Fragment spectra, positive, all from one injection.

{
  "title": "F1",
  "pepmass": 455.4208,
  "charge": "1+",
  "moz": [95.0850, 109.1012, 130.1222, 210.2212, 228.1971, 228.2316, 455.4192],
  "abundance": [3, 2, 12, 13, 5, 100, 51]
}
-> Ion formula probably C27H55N2O3+. RT 503 s.
Peak formulas, by exact mass: m/z 130.1222 C7H16NO+; m/z 210.2212 C14H28N+; m/z 228.2316 C14H30NO+; m/z 455.4192 C27H55N2O3+ precursor

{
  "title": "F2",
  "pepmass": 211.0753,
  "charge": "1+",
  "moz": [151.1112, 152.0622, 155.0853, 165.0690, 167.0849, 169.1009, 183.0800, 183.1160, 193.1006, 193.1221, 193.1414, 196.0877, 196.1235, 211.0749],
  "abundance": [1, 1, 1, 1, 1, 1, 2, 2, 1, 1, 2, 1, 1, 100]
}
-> The ion is C14H11O2+. RT 392 s.

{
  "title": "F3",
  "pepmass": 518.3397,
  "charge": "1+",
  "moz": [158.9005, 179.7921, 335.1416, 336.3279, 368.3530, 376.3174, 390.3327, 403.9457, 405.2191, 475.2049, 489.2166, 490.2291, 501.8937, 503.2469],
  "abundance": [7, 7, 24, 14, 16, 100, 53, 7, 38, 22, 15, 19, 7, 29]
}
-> Tentative formulas, best first: C25H54NNaO4PS+ (38% of fragment height). RT 676 s.

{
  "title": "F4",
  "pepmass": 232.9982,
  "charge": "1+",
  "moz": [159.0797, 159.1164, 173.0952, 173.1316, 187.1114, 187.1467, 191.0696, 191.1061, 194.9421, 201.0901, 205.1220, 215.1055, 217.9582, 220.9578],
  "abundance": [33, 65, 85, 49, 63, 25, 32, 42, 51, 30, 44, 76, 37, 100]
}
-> Not annotated. RT 855 s.

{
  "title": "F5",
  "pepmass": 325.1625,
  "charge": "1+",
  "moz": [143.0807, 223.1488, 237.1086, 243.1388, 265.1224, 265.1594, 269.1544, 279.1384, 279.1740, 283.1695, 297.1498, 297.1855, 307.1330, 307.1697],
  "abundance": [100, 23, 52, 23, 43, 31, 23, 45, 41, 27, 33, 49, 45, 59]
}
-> The ion is C15H26NaO6+. A better scan would help confirm this. RT 450 s.

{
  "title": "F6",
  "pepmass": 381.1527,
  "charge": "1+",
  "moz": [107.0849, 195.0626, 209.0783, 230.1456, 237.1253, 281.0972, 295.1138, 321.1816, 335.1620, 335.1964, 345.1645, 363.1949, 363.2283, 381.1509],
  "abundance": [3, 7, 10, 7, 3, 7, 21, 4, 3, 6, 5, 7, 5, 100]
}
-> Low-mass fragments fit 107.0849 C8H11+. RT 475 s.

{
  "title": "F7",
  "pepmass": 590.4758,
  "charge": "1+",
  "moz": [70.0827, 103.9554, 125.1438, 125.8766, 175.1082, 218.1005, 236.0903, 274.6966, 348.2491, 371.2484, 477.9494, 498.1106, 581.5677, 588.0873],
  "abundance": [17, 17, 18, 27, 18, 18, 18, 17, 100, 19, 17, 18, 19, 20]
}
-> The ion is C34H65NNaO5+. A better scan would help confirm this. RT 807 s.

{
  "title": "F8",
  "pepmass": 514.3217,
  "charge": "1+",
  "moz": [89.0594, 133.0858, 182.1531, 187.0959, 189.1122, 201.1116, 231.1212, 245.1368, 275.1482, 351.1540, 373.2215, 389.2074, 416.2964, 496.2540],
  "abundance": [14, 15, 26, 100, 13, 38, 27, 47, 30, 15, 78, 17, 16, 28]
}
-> Ion formula probably C23H48NO11+. A better scan would help confirm this. RT 290 s.
Peak formulas, by exact mass: m/z 89.0594 C4H9O2+; m/z 133.0858 C6H13O3+; m/z 182.1531 C11H20NO+; m/z 187.0959 C9H15O4+; m/z 189.1122 C9H17O4+; m/z 201.1116 C10H17O4+; m/z 231.1212 C11H19O5+; m/z 245.1368 C12H21O5+; m/z 275.1482 C13H23O6+

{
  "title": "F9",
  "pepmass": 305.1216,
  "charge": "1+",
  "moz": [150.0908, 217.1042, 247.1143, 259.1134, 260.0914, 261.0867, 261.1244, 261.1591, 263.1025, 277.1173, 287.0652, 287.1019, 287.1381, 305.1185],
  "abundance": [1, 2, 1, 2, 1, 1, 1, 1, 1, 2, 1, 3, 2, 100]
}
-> Ion formula probably C11H22NaO8+. RT 119 s.

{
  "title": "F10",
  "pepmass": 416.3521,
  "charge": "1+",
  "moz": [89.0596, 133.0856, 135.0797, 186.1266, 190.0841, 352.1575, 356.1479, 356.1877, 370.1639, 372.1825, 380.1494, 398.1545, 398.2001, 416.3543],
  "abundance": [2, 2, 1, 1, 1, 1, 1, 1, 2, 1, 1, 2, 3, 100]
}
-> Low-mass fragments fit 135.0797 C9H11O+, 133.0856 C6H13O3+, 89.0596 C4H9O2+. Often a marker: 133.0856 (polyethylene glycol unit), 89.0596 (polyethylene glycol unit); isomers are possible. RT 322 s.

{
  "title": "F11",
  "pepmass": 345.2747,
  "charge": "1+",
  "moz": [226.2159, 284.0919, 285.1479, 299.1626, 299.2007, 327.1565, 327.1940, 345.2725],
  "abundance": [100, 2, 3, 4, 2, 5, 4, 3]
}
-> Ion C18H37N2O4+, likely [M+H]+ of C18H36N2O4; structure open. A better scan would help confirm this. RT 440 s.
Possible structures for C18H36N2O4 [M+H]+ (probability): CCCCCCCCCCCC(=O)NCCN(CCO)CC(=O)O (30%); other (70%)
Peak formulas, by exact mass: m/z 226.2159 C14H28NO+ (C4H9NO3 lost); m/z 345.2725 C18H37N2O4+ precursor

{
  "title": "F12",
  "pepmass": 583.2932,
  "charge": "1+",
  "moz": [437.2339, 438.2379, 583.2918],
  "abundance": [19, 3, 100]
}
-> Ion formula probably C24H48NaO14+. RT 217 s.
Peak formulas, by exact mass: m/z 437.2339 C18H38NaO10+ (C6H10O4 lost); m/z 583.2918 C24H48NaO14+ precursor

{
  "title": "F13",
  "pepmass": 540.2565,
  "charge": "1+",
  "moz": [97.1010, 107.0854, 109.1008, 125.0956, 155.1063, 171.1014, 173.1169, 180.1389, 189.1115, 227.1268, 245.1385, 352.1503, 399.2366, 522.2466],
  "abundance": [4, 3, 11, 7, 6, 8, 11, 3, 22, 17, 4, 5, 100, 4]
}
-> Losses from the precursor: C2H8NO4P to 399.2366. Low-mass fragments fit 173.1169 C9H17O3+, 171.1014 C9H15O3+, 155.1063 C9H15O2+, 125.0956 C8H13O+, 109.1008 C8H13+. Tentative formulas, best first: C28H39NNaO8+ (84% of fragment height). RT 347 s.

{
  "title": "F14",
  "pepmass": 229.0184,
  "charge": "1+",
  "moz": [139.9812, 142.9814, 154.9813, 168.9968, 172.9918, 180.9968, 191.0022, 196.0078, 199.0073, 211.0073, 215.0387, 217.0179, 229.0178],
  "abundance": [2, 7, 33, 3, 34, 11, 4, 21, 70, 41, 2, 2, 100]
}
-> Losses from the precursor: H2O to 211.0073, CH2O to 199.0073. Tentative formulas, best first: C11H11Cl2O+ (48% of fragment height). RT 852 s.

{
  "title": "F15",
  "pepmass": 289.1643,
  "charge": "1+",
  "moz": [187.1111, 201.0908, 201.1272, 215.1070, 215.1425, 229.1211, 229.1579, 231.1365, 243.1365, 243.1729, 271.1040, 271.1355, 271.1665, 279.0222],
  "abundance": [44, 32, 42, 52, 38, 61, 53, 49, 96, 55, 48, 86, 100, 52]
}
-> Ion formula probably C14H25O6+. This ion alone may not settle the call. RT 370 s.

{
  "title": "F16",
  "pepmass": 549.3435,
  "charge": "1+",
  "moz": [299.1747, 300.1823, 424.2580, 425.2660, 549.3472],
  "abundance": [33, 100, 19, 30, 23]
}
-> Tentative formulas, best first: C32H45N4O4+ (89% of fragment height). RT 373 s.

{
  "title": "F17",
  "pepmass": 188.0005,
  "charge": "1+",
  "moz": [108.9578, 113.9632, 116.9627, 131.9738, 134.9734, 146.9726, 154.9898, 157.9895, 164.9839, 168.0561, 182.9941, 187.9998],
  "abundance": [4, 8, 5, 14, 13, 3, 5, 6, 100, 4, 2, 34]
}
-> Reads as inorganic or metal-containing ion. RT 861 s.

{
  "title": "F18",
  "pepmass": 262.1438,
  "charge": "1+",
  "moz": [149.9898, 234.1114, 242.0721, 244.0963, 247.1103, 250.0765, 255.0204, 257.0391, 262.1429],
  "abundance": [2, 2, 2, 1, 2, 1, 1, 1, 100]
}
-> Ion formula probably C15H20NO3+. This ion alone may not settle the call. RT 573 s.

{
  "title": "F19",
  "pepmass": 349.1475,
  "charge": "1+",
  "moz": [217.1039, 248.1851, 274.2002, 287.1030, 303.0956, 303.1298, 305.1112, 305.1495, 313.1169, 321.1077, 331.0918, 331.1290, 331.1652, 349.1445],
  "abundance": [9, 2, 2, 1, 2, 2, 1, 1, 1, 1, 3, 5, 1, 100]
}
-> Losses from the precursor: C5H8O4 to 217.1039. RT 110 s.

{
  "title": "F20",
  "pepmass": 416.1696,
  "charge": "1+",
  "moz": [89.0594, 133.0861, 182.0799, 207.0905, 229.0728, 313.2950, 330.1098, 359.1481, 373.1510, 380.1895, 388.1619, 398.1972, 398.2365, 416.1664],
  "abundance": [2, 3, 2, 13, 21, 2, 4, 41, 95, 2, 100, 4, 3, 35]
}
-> The ion is C21H23N5NaO3+. This ion alone may not settle the call. RT 441 s.

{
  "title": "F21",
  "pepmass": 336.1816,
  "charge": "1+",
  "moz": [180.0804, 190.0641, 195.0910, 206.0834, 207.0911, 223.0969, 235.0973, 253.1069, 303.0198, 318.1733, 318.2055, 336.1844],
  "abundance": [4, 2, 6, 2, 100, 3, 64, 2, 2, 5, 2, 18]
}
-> [M+H]+ of C19H21N5O, probably N-[[4-[2-(2H-tetrazol-5-yl)phenyl]phenyl]methyl]pentanamide, CCCCC(=O)NCc1ccc(-c2ccccc2-c2nn[nH]n2)cc1. Class: Benzene and substituted derivatives. RT 397 s.
Possible structures for C19H21N5O [M+H]+ (probability): N-[[4-[2-(2H-tetrazol-5-yl)phenyl]phenyl]methyl]pentanamide, CCCCC(=O)NCc1ccc(-c2ccccc2-c2nn[nH]n2)cc1 (73%); other (27%)
Peak formulas, by exact mass: m/z 195.0910 C13H11N2+ (C6H11N3O lost); m/z 207.0911 C14H11N2+ (C5H11N3O lost); m/z 235.0973 C14H11N4+ (C5H11NO lost); m/z 336.1844 C19H22N5O+ precursor

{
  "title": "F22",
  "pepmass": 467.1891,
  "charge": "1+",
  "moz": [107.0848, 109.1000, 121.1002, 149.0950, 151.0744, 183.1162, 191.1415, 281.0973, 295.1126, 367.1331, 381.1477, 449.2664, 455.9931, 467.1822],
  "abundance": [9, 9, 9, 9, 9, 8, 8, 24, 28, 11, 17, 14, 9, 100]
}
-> Low-mass fragments fit 121.1002 C9H13+, 107.0848 C8H11+. RT 535 s.

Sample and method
Source given for the study: environmental samples
Acquired on: LTQ Orbitrap Elite
Material: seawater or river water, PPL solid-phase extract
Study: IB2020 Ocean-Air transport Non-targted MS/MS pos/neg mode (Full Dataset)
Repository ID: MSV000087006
